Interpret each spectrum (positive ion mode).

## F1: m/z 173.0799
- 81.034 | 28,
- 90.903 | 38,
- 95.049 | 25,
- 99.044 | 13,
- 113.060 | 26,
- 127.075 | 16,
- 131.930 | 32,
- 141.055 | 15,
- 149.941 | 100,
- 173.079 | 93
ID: Losses from the precursor: CH4O to 141.055, CH2O2 to 127.075, C2H4O2 to 113.060. By mass alone: 141.055 C7H9O3+, 127.075 C7H11O2+, 113.060 C6H9O2+, 99.044 C5H7O2+, 95.049 C6H7O+, 81.034 C5H5O+. RT = 11.9 min

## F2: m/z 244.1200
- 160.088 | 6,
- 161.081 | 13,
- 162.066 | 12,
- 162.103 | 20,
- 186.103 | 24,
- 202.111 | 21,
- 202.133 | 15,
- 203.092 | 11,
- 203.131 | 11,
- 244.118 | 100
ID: By mass alone: 162.103 C9H12N3+, 161.081 C7H13O4+. RT = 11.8 min

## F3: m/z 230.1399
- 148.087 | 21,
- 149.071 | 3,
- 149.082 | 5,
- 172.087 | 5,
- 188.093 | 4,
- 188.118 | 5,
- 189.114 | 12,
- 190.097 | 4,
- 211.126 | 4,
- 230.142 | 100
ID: Losses from the precursor: C3H6 to 188.093. By mass alone: 149.082 C7H9N4+, 148.087 C8H10N3+. RT = 11.8 min

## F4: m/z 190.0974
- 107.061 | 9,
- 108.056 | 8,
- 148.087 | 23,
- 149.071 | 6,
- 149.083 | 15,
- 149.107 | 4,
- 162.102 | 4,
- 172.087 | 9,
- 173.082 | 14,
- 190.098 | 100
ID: Likely formula C10H11N3O ([M+H]+, ion C10H12N3O+). RT = 11.8 min.
Structure candidates for C10H11N3O [M+H]+, most likely first: Cc1cc(C)n2c(=O)cc(C)nc2n1 (in silico) 0.10 | something else 0.90
Annotated peaks: 190.098 = C10H12N3O+ precursor | 172.087 = C10H10N3+ (H2O lost) | 162.102 = C9H12N3+ (CO lost) | 149.083 = C9H11NO+• | 149.071 = C8H9N2O+ (C2H3N lost) | 148.087 = C8H10N3+ (C2H2O lost) | 108.056 = C5H6N3+ (C5H6O lost) | 107.061 = C6H7N2+ (C4H5NO lost)

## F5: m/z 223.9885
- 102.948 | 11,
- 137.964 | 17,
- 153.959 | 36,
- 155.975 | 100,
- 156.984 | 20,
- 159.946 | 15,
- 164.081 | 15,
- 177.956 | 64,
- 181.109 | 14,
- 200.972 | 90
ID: Likely inorganic or metal-containing ion. RT = 11.8 min

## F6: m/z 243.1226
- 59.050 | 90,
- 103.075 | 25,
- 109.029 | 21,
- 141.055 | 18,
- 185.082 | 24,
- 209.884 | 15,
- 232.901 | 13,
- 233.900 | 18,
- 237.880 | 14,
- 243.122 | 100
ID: Tentative composition C12H19O5+. RT = 11.8 min.
Annotated peaks: 243.122 = C12H19O5+ precursor | 185.082 = C9H13O4+ (C3H6O lost) | 141.055 = C7H9O3+ | 109.029 = C6H5O2+ | 103.075 = C5H11O2+ | 59.050 = C3H7O+

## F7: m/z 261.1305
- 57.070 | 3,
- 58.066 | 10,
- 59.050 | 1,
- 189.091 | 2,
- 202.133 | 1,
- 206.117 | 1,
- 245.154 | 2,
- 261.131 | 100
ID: Tentative composition C10H22NaO6+. Another ion of the same compound would help confirm this. RT = 11.8 min

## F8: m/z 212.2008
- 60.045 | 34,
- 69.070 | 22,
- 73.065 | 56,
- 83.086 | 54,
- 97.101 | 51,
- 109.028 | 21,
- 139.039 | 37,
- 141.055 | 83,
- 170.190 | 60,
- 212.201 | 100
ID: The ion is C13H26NO+. RT = 11.8 min.
Annotated peaks: 212.201 = C13H26NO+ precursor | 170.190 = C11H24N+ (C2H2O lost) | 97.101 = C7H13+ | 83.086 = C6H11+ | 73.065 = C4H9O+ | 69.070 = C5H9+ | 60.045 = C2H6NO+

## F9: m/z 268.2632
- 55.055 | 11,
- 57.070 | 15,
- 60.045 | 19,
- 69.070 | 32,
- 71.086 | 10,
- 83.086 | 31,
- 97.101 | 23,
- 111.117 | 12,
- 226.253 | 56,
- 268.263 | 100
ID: Tentative composition C17H34NO+. RT = 11.9 min.
Annotated peaks: 268.263 = C17H34NO+ precursor | 226.253 = C15H32N+ (C2H2O lost) | 111.117 = C8H15+ | 97.101 = C7H13+ | 83.086 = C6H11+ | 71.086 = C5H11+ | 69.070 = C5H9+ | 60.045 = C2H6NO+ | 57.070 = C4H9+ | 55.055 = C4H7+

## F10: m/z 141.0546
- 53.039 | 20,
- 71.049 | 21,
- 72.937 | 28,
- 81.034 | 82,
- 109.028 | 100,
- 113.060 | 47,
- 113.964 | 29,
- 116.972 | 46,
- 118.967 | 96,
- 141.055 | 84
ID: Tentative composition C7H9O3+. This scan alone may not settle the call. RT = 11.8 min

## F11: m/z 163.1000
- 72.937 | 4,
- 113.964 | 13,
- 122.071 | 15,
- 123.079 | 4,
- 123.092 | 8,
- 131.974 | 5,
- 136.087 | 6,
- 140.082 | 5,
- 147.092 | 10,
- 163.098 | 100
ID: Tentative composition C8H11N4+. RT = 11.8 min

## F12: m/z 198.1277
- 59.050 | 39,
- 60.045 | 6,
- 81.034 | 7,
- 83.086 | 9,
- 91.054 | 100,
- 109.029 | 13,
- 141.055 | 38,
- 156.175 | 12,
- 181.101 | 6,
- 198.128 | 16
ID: The ion is C14H16N+. RT = 11.8 min

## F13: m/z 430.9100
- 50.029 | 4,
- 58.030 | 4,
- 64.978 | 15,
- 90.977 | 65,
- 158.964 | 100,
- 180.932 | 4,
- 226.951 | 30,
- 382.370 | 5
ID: Likely inorganic or metal-containing ion. RT = 11.8 min

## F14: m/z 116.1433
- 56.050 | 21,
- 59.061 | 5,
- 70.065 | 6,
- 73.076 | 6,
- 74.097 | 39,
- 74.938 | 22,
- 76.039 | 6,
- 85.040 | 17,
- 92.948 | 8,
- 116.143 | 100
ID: Likely formula C7H17N ([M+H]+, ion C7H18N+). RT = 11.8 min

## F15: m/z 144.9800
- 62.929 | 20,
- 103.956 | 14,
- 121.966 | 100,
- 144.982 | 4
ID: Likely inorganic or metal-containing ion. This scan alone may not settle the call. RT = 11.8 min

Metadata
Source: Homo sapiens
Mass spectrometer: Q Exactive
Study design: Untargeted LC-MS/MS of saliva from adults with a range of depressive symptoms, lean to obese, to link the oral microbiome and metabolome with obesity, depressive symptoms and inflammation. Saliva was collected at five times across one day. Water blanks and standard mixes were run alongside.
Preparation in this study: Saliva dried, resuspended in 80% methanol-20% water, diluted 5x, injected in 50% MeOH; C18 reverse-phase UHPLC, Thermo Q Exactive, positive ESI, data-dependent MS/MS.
Extract: 80% methanol
Material: saliva
Time: 16:00 h
Data set: SEED - Saliva Dataset
